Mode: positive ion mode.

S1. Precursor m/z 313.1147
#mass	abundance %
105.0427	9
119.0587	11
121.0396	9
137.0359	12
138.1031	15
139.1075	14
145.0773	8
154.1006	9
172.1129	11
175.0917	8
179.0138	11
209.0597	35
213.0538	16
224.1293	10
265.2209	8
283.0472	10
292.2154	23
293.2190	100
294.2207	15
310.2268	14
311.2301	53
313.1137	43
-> Low-mass fragments fit 172.1129 C12H14N+. It comes off at 3.4 min.

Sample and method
Sample origin: Cortinarius flexipes
Instrument: impact HD
Extract: methanol
Setting: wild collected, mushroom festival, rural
Material: mushroom fruiting body tissue
Study: Mount Pisgah Mushrooms 2019 Samples
Repository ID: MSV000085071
